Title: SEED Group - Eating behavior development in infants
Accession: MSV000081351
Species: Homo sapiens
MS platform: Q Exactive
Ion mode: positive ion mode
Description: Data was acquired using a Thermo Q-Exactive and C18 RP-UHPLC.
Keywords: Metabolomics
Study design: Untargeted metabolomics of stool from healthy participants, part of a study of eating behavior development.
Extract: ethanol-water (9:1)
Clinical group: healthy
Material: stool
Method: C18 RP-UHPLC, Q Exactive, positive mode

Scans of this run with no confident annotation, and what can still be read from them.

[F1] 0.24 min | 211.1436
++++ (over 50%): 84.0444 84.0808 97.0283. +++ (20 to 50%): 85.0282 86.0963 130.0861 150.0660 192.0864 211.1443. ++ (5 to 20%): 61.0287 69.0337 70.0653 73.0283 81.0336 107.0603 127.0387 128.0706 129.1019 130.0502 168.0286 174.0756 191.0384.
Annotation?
C11H19N2O2+; most likely C11H18N2O2 as [M+H]+. No structure assigned. This scan alone may not settle the call. (p = 0.79).
Candidates for C11H18N2O2 [M+H]+, with the chance of each: Cyclo(proline-leucine), CC(C)CC1NC(=O)C2CCCN2C1=O (0.34); none of these (0.66)
Assigned peaks: 61.0287: C2H5O2+; 69.0337: C4H5O+; 70.0653: C4H8N+; 73.0283: C3H5O2+; 81.0336: C5H5O+; 84.0444: C4H6NO+; 84.0808: C5H10N+; 85.0282: C4H5O2+; 86.0963: C5H12N+; 97.0283: C5H5O2+; 107.0603: C6H7N2+; 128.0706: C6H10NO2+; 129.1019: C6H13N2O+; 130.0861: C6H12NO2+; 211.1443: precursor

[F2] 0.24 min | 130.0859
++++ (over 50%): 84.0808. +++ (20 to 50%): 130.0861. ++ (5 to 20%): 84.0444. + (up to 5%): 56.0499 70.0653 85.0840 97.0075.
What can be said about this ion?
Tentatively Pipecolic acid, O=C(O)C1CCCCN1 (C6H11NO2, [M+H]+). Class: Carboxylic acids and derivatives. (p = 0.70).
Candidates for C6H11NO2 [M+H]+, with the chance of each: Pipecolic acid, O=C(O)C1CCCCN1 (0.70); none of these (0.30)
Assigned peaks: 84.0444: C4H6NO+; 84.0808: C5H10N+; 130.0861: precursor

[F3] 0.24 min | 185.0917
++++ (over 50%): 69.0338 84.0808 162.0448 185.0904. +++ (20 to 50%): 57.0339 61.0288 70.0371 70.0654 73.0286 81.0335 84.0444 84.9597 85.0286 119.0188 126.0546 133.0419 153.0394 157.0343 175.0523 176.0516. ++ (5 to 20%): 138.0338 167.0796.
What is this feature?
C8H13N2O3+; most likely C8H12N2O3 as [M+H]+. No structure assigned. (p = 0.90).
Assigned peaks: 57.0339: C3H5O+; 61.0288: C2H5O2+; 69.0338: C4H5O+; 70.0654: C4H8N+; 73.0286: C3H5O2+; 81.0335: C5H5O+; 84.0444: C4H6NO+; 84.0808: C5H10N+; 85.0286: C4H5O2+; 126.0546: C6H8NO2+; 185.0904: precursor

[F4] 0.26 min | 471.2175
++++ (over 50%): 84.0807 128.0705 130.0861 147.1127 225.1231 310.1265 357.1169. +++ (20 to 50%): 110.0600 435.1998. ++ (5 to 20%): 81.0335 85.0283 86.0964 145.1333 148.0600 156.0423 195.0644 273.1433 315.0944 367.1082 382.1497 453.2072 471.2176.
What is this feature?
Ion formula probably C18H35N2O12+. (p = 0.88).
Assigned peaks: 81.0335: C5H5O+; 84.0807: C5H10N+; 85.0283: C4H5O2+; 86.0964: C5H12N+; 110.0600: C6H8NO+; 128.0705: C6H10NO2+; 130.0861: C6H12NO2+; 145.1333: C7H17N2O+; 147.1127: C6H15N2O2+; 148.0600: C5H10NO4+; 156.0423: C7H8O4+•; 195.0644: C10H11O4+; 225.1231: C11H17N2O3+; 273.1433: C12H21N2O5+; 310.1265: C15H20NO6+; 357.1169: C16H21O9+; 382.1497: C18H24NO8+; 453.2072: C18H33N2O11+; 471.2176: precursor

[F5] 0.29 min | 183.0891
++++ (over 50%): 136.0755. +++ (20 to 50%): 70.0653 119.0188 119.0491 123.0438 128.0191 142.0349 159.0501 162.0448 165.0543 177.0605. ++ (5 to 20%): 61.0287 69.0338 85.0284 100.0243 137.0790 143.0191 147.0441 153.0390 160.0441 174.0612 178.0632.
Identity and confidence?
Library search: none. No formula scored well. By mass alone: 136.0755 C8H10NO+, 70.0653 C4H8N+, 61.0287 C2H5O2+. Possible markers: 136.0755 (tyrosine immonium), 70.0653 (proline immonium).

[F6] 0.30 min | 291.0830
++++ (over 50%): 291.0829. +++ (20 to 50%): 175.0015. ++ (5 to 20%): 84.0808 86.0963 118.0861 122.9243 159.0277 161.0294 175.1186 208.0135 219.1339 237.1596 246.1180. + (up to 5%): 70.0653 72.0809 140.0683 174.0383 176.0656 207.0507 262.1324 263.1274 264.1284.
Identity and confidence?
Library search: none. No formula scored well. By mass alone: 118.0861 C5H12NO2+, 86.0963 C5H12N+, 84.0808 C5H10N+, 72.0809 C4H10N+, 70.0653 C4H8N+. Possible markers: 84.0808 (lysine or pipecolate immonium).

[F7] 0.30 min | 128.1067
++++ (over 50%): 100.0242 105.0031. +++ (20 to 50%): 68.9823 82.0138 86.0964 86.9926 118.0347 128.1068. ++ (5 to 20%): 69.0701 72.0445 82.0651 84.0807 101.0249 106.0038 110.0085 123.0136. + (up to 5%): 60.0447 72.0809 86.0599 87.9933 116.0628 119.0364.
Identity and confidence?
Ion formula probably C7H14NO+. Much of the strong signal is not assigned to this ion.

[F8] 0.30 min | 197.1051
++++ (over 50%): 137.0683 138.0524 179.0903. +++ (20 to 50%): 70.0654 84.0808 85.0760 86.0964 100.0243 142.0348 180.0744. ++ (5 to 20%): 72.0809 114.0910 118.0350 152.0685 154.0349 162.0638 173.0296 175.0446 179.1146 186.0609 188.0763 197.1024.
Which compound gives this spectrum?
Ion formula probably C8H18KN2O+. Another ion of the same compound would help confirm this. Much of the strong signal is not assigned to this ion.
